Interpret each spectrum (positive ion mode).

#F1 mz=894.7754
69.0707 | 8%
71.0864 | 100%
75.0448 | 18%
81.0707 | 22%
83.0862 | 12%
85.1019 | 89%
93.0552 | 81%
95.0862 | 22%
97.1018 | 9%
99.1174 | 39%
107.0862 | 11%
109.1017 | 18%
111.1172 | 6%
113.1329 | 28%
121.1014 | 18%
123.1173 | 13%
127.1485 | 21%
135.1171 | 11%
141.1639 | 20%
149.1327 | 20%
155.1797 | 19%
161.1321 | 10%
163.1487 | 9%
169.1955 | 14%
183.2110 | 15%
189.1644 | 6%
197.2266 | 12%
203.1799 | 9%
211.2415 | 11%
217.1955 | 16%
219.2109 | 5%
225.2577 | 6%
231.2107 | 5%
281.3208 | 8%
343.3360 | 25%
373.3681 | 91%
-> Small ions: 169.1955 C12H25+, 163.1487 C12H19+, 155.1797 C11H23+, 149.1327 C11H17+, 135.1171 C10H15+, 127.1485 C9H19+, 123.1173 C9H15+, 121.1014 C9H13+, 113.1329 C8H17+, 111.1172 C8H15+, 109.1017 C8H13+, 107.0862 C8H11+, 99.1174 C7H15+, 97.1018 C7H13+, 95.0862 C7H11+, 93.0552 C3H9O3+, 85.1019 C6H13+, 83.0862 C6H11+, 81.0707 C6H9+, 75.0448 C3H7O2+, 69.0707 C5H9+. No formula scored well. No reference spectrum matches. RT 1787 s.

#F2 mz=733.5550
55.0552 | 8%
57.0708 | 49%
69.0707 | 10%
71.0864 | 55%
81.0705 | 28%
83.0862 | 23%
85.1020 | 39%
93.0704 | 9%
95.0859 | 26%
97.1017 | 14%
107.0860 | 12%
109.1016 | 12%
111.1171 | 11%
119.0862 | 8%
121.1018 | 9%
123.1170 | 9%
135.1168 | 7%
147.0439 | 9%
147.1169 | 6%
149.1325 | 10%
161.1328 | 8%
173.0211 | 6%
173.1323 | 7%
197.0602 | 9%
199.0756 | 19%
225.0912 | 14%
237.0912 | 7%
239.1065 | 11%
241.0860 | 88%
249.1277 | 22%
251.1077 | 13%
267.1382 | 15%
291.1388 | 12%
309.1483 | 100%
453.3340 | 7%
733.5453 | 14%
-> Small ions: 161.1328 C12H17+, 123.1170 C9H15+, 121.1018 C9H13+, 119.0862 C9H11+, 111.1171 C8H15+, 109.1016 C8H13+, 107.0860 C8H11+, 97.1017 C7H13+, 95.0859 C7H11+, 93.0704 C7H9+, 85.1020 C6H13+, 83.0862 C6H11+, 81.0705 C6H9+, 69.0707 C5H9+. No formula scored well. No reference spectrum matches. RT 1790 s.

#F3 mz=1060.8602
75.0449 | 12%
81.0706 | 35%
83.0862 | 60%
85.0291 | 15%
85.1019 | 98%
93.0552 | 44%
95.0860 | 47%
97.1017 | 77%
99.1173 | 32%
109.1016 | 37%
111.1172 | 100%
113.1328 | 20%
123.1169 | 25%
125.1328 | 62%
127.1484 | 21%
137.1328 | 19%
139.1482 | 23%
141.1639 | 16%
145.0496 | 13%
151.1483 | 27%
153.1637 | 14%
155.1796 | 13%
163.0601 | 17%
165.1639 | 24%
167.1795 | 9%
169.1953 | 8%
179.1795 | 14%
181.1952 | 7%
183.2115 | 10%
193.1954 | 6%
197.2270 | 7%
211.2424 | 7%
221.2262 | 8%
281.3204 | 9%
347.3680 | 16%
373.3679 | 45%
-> Ion formula probably C60H118NO13+. (p = 0.56). RT 1790 s.
Peak formulas, by exact mass: 347.3680: C25H47+ | 211.2424: C15H31+ | 197.2270: C14H29+ | 193.1954: C14H25+ | 183.2115: C13H27+ | 181.1952: C13H25+ | 179.1795: C13H23+ | 169.1953: C12H25+ | 167.1795: C12H23+ | 165.1639: C12H21+ | 163.0601: C6H11O5+ | 155.1796: C11H23+ | 153.1637: C11H21+ | 151.1483: C11H19+ | 145.0496: C6H9O4+ | 141.1639: C10H21+ | 139.1482: C10H19+ | 137.1328: C10H17+ | 127.1484: C9H19+ | 125.1328: C9H17+ | 123.1169: C9H15+ | 113.1328: C8H17+ | 111.1172: C8H15+ | 109.1016: C8H13+ | 99.1173: C7H15+ | 97.1017: C7H13+ | 95.0860: C7H11+ | 93.0552: C3H9O3+ | 85.1019: C6H13+ | 85.0291: C4H5O2+ | 83.0862: C6H11+ | 81.0706: C6H9+ | 75.0449: C3H7O2+

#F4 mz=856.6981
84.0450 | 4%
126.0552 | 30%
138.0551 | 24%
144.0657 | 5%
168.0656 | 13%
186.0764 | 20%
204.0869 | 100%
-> Small ions: 138.0551 C7H8NO2+, 126.0552 C6H8NO2+. No formula scored well. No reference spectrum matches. RT 1791 s.

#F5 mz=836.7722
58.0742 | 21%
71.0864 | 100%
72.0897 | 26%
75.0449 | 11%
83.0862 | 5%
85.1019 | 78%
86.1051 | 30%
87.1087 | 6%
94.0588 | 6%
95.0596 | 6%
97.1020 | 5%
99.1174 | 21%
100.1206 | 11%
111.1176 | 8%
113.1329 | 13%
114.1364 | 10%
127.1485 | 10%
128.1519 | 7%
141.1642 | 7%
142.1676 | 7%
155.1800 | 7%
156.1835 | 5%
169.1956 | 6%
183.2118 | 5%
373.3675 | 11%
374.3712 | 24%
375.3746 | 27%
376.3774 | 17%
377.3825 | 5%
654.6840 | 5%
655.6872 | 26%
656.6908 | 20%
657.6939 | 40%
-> Ion formula probably C52H102NO6+. (p = 0.80). RT 1792 s.
Peak formulas, by exact mass: 657.6939: C46H89O+ loss of C6H13NO5 | 183.2118: C13H27+ | 169.1956: C12H25+ | 155.1800: C11H23+ | 141.1642: C10H21+ | 127.1485: C9H19+ | 113.1329: C8H17+ | 111.1176: C8H15+ | 99.1174: C7H15+ | 97.1020: C7H13+ | 85.1019: C6H13+ | 83.0862: C6H11+ | 75.0449: C3H7O2+ | 71.0864: C5H11+

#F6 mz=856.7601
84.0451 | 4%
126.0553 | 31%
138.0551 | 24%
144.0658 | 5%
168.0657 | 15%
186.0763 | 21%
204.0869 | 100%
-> Small ions: 138.0551 C7H8NO2+, 126.0553 C6H8NO2+. No formula scored well. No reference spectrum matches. RT 1793 s.

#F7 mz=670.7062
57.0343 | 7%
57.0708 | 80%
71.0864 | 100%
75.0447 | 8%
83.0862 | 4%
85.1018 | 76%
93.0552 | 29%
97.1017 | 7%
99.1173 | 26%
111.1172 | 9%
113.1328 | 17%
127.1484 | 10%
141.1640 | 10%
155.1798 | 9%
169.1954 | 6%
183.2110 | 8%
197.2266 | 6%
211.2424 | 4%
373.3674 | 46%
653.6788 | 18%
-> [M+NH4]+ of C43H88O3; a weak lead is Archaeol, CC(C)CCCC(C)CCCC(C)CCCC(C)CCOCC(CO)OCCC(C)CCCC(C)CCCC(C)CCCC(C)C or something close to it. Class: Prenol lipids. (p = 0.51). RT 1793 s.
Candidates for C43H88O3 [M+NH4]+, with the chance of each: Archaeol, CC(C)CCCC(C)CCCC(C)CCCC(C)CCOCC(CO)OCCC(C)CCCC(C)CCCC(C)CCCC(C)C: 22% | not listed: 78%
Peak formulas, by exact mass: 211.2424: C15H31+ | 197.2266: C14H29+ | 183.2110: C13H27+ | 169.1954: C12H25+ | 155.1798: C11H23+ | 141.1640: C10H21+ | 127.1484: C9H19+ | 113.1328: C8H17+ | 111.1172: C8H15+ | 99.1173: C7H15+ | 97.1017: C7H13+ | 93.0552: C3H9O3+ | 85.1018: C6H13+ | 83.0862: C6H11+ | 75.0447: C3H7O2+ | 71.0864: C5H11+ | 57.0708: C4H9+ | 57.0343: C3H5O+

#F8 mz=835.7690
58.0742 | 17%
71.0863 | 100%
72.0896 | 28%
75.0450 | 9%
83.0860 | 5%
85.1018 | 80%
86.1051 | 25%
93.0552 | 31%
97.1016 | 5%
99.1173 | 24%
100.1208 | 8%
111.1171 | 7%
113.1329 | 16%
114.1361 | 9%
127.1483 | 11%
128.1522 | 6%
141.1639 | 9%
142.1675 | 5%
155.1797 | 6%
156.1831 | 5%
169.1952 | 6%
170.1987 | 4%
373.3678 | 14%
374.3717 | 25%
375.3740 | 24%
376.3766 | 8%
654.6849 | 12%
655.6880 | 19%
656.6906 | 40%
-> Small ions: 155.1797 C11H23+, 127.1483 C9H19+, 113.1329 C8H17+, 111.1171 C8H15+, 99.1173 C7H15+, 93.0552 C3H9O3+, 85.1018 C6H13+, 83.0860 C6H11+, 71.0863 C5H11+. No formula scored well. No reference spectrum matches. RT 1796 s.

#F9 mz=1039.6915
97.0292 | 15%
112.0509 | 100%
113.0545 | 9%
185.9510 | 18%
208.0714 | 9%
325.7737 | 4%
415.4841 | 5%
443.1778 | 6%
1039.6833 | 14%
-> Ion formula probably C52H102N3O13P2+. The selected precursor is its M+1 isotope peak. (p = 0.82). RT 1800 s.

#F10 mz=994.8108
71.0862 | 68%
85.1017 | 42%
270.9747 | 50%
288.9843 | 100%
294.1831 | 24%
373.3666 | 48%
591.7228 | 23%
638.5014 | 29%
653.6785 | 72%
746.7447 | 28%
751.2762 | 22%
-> Small ions: 85.1017 C6H13+, 71.0862 C5H11+. No formula scored well. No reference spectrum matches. RT 1801 s.

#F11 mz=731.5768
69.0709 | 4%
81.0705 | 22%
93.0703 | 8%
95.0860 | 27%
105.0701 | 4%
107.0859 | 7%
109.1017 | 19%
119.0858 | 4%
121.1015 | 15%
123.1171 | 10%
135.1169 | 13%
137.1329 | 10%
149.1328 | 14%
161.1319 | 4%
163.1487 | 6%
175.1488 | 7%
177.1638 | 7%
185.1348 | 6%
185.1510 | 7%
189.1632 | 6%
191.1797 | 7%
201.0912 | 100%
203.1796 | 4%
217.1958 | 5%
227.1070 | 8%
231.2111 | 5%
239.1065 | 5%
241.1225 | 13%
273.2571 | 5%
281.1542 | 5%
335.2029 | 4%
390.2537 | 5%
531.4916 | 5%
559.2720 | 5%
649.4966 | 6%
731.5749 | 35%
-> Ion formula probably C52H75O2+. (p = 0.70). RT 1806 s.
Candidates for C52H74O2 [M+H]+, with the chance of each: Methylmenaquinone MMK-8, CC(C)=CCCC(C)=CCCC(C)=CCCC(C)=CCCC(C)=CCCC(C)=CCCC(C)=CCCC(C)=CCC1=C(C)C(=O)c2c(C)cccc2C1=O: 9% | CC(C)=CCCC(C)=CCCC(C)=CCCC(C)=CCCC(C)=CCCC(C)=CCCC(C)=CCCC(C)=CCC1=CC(=O)c2c(C)ccc(C)c2C1=O: 9% | not listed: 82%
Peak formulas, by exact mass: 731.5749: C52H75O2+ precursor | 335.2029: C23H27O2+ | 281.1542: C19H21O2+ | 241.1225: C16H17O2+ | 231.2111: C17H27+ | 227.1070: C15H15O2+ | 217.1958: C16H25+ | 203.1796: C15H23+ | 201.0912: C13H13O2+ | 191.1797: C14H23+ | 177.1638: C13H21+ | 175.1488: C13H19+ | 163.1487: C12H19+ | 149.1328: C11H17+ | 137.1329: C10H17+ | 135.1169: C10H15+ | 123.1171: C9H15+ | 121.1015: C9H13+ | 119.0858: C9H11+ | 109.1017: C8H13+ | 107.0859: C8H11+ | 105.0701: C8H9+ | 95.0860: C7H11+ | 93.0703: C7H9+ | 81.0705: C6H9+ | 69.0709: C5H9+

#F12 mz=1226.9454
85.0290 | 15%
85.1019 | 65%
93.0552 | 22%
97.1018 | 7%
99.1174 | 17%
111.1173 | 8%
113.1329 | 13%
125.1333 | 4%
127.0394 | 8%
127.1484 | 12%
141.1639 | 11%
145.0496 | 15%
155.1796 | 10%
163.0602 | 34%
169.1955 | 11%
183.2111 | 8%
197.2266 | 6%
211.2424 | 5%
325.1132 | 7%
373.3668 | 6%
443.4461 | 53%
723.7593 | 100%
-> Small ions: 169.1955 C12H25+, 127.1484 C9H19+, 127.0394 C6H7O3+, 113.1329 C8H17+, 111.1173 C8H15+, 99.1174 C7H15+, 97.1018 C7H13+, 93.0552 C3H9O3+, 85.1019 C6H13+, 85.0290 C4H5O2+. No formula scored well. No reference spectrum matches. RT 1812 s.

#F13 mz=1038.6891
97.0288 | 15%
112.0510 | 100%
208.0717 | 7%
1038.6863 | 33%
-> [M+H]+ of C52H101N3O13P2; a weak lead is CDP-2,3-bis-O-(phytanyl)-glycerol, CC(C)CCCC(C)CCCC(C)CCCC(C)CCOCC(COP(=O)(O)OP(=O)(O)OCC1OC(n2ccc(N)nc2=O)C(O)C1O)OCCC(C)CCCC(C)CCCC(C)CCCC(C)C or something close to it. (p = 0.51). RT 1812 s.
Candidates for C52H101N3O13P2 [M+H]+, with the chance of each: CDP-2,3-bis-O-(phytanyl)-glycerol, CC(C)CCCC(C)CCCC(C)CCCC(C)CCOCC(COP(=O)(O)OP(=O)(O)OCC1OC(n2ccc(N)nc2=O)C(O)C1O)OCCC(C)CCCC(C)CCCC(C)CCCC(C)C: 35% | not listed: 65%
Peak formulas, by exact mass: 1038.6863: C52H102N3O13P2+ precursor | 208.0717: C9H10N3O3+ | 112.0510: C4H6N3O+ | 97.0288: C5H5O2+

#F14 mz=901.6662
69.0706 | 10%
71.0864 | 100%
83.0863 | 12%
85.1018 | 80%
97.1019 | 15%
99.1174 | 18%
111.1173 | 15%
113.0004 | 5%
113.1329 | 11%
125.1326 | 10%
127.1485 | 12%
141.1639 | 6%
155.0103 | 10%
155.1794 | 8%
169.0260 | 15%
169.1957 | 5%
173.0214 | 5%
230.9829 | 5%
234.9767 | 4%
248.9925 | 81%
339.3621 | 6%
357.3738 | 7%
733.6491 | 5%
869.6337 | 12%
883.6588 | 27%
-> [M+H]+ of C47H98O11P2; a weak lead is PGP-Me, COP(=O)(O)OCC(O)COP(=O)(O)OCC(COCCC(C)CCCC(C)CCCC(C)CCCC(C)C)OCCC(C)CCCC(C)CCCC(C)CCCC(C)C or something close to it. (p = 0.54). RT 1814 s.
Candidates for C47H98O11P2 [M+H]+, with the chance of each: PGP-Me, COP(=O)(O)OCC(O)COP(=O)(O)OCC(COCCC(C)CCCC(C)CCCC(C)CCCC(C)C)OCCC(C)CCCC(C)CCCC(C)CCCC(C)C: 54% | not listed: 46%
Peak formulas, by exact mass: 883.6588: C47H97O10P2+ loss of H2O | 733.6491: C43H90O6P+ loss of C4H9O5P | 357.3738: C23H49O2+ | 230.9829: C4H9O7P2+ | 173.0214: C3H10O6P+ | 169.1957: C12H25+ | 169.0260: C4H10O5P+ | 155.1794: C11H23+ | 155.0103: C3H8O5P+ | 141.1639: C10H21+ | 127.1485: C9H19+ | 125.1326: C9H17+ | 113.1329: C8H17+ | 113.0004: CH6O4P+ | 111.1173: C8H15+ | 99.1174: C7H15+ | 97.1019: C7H13+ | 85.1018: C6H13+ | 83.0863: C6H11+ | 71.0864: C5H11+ | 69.0706: C5H9+

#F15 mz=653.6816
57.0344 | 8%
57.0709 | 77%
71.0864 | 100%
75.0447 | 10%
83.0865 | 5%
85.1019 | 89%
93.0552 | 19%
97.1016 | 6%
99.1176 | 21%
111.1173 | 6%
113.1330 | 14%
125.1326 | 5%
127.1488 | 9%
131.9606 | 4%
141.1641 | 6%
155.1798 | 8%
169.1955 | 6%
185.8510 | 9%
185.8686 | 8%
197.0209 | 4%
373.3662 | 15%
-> [M+H]+ of C43H88O3; a weak lead is Archaeol, CC(C)CCCC(C)CCCC(C)CCCC(C)CCOCC(CO)OCCC(C)CCCC(C)CCCC(C)CCCC(C)C or something close to it. Class: Prenol lipids. (p = 0.52). RT 1815 s.
Candidates for C43H88O3 [M+H]+, with the chance of each: Archaeol, CC(C)CCCC(C)CCCC(C)CCCC(C)CCOCC(CO)OCCC(C)CCCC(C)CCCC(C)CCCC(C)C: 33% | 1,3-bis(3,7,11,15-tetramethylhexadecoxy)propan-2-ol, CC(C)CCCC(C)CCCC(C)CCCC(C)CCOCC(O)COCCC(C)CCCC(C)CCCC(C)CCCC(C)C: 7% | not listed: 60%
Peak formulas, by exact mass: 169.1955: C12H25+ | 155.1798: C11H23+ | 141.1641: C10H21+ | 127.1488: C9H19+ | 125.1326: C9H17+ | 113.1330: C8H17+ | 111.1173: C8H15+ | 99.1176: C7H15+ | 97.1016: C7H13+ | 93.0552: C3H9O3+ | 85.1019: C6H13+ | 83.0865: C6H11+ | 75.0447: C3H7O2+ | 71.0864: C5H11+ | 57.0709: C4H9+ | 57.0344: C3H5O+

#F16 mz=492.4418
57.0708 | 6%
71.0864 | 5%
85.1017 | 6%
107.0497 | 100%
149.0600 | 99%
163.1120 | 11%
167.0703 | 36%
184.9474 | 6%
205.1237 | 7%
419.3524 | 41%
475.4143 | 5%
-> [M+NH4]+ of C31H54O3; a weak lead is octadecyl 3-(3-tert-butyl-4-hydroxyphenyl)propanoate, CCCCCCCCCCCCCCCCCCOC(=O)CCc1ccc(O)c(C(C)(C)C)c1 or something close to it. Class: Fatty Acyls. (p = 0.52). RT 1816 s.
Candidates for C31H54O3 [M+NH4]+, with the chance of each: octadecyl 3-(3-tert-butyl-4-hydroxyphenyl)propanoate, CCCCCCCCCCCCCCCCCCOC(=O)CCc1ccc(O)c(C(C)(C)C)c1: 41% | tetradecyl 3-(3,5-ditert-butyl-4-hydroxyphenyl)propanoate, CCCCCCCCCCCCCCOC(=O)CCc1cc(C(C)(C)C)c(O)c(C(C)(C)C)c1: 4% | not listed: 55%
Peak formulas, by exact mass: 205.1237: C13H17O2+ | 167.0703: C9H11O3+ | 163.1120: C11H15O+ | 149.0600: C9H9O2+ | 107.0497: C7H7O+ | 85.1017: C6H13+ | 71.0864: C5H11+ | 57.0708: C4H9+

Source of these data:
Source: Halapricum desulfurican
MS platform: Q Exactive
Sample: strain: HSR12-1; material: archaeal cells, intact polar lipids
Data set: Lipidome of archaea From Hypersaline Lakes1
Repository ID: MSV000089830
